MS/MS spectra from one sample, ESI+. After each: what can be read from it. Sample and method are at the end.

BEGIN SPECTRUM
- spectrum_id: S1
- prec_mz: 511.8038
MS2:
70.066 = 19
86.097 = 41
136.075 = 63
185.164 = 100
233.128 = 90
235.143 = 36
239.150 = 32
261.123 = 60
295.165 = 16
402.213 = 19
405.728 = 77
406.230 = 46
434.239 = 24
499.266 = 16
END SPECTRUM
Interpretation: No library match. Formula: undetermined. Low-mass fragments fit 86.097 C5H12N+. Retention 4.3 min.

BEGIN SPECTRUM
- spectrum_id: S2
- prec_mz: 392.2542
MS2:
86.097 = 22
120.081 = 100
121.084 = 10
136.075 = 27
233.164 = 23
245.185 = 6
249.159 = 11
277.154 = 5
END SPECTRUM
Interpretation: Main product ions: 136.075 C8H10NO+, 120.081 C8H10N+. [M+H]+ of C21H33N3O4; a weak lead is Phe-Leu-Ile, CCC(C)C(NC(=O)C(CC(C)C)NC(=O)C(N)Cc1ccccc1)C(=O)O or something close to it. Retention 4.3 min.

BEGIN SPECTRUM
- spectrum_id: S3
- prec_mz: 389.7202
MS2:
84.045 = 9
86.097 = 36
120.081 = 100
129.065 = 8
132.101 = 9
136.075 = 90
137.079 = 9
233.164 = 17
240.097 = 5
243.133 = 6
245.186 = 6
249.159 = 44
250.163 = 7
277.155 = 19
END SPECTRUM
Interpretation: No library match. Formula: undetermined. Low-mass fragments fit 120.081 C8H10N+, 86.097 C5H12N+, 84.045 C4H6NO+. Retention 4.3 min.

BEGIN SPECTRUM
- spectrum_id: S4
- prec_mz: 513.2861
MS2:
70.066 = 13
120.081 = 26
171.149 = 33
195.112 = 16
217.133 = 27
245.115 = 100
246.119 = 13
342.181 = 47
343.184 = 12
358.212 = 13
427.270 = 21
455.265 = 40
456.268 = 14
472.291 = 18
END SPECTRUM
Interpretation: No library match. Formula: undetermined. Low-mass fragments fit 120.081 C8H10N+, 70.066 C4H8N+. Retention 4.3 min.

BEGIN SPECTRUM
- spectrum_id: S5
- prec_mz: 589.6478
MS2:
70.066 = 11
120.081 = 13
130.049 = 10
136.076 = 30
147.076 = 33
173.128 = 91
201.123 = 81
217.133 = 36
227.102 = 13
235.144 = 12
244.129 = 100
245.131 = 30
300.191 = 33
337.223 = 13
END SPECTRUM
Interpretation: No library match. Formula: undetermined. Low-mass fragments fit 147.076 C5H11N2O3+, 120.081 C8H10N+, 70.066 C4H8N+. Retention 4.3 min.

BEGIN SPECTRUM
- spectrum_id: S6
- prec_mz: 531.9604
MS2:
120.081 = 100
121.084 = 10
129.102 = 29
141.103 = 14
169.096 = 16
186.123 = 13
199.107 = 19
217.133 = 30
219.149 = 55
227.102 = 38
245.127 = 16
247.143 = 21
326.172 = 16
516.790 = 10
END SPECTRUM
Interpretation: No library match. Formula: undetermined. Low-mass fragments fit 141.103 C7H13N2O+, 120.081 C8H10N+. Retention 4.4 min.

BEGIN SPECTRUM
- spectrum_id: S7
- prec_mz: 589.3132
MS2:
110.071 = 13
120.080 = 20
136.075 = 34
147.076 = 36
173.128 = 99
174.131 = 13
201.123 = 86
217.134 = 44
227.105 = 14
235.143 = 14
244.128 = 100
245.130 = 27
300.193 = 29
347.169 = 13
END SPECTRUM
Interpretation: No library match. Formula: undetermined. Low-mass fragments fit 120.080 C8H10N+. Retention 4.4 min.

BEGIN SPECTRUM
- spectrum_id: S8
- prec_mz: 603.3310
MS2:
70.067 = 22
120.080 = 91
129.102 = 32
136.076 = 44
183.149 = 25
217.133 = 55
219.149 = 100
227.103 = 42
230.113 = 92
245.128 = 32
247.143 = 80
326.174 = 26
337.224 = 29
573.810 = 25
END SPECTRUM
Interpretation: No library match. Formula: undetermined. Low-mass fragments fit 120.080 C8H10N+. Retention 4.4 min.

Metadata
Source given for the study: food metagenome
Mass spectrometer: maXis
Material: food
Extract: ethanol-water
Method: C18 reverse phase, positive ESI, maXis Impact HD
Study: GFOP - Food - Plate1-26;28
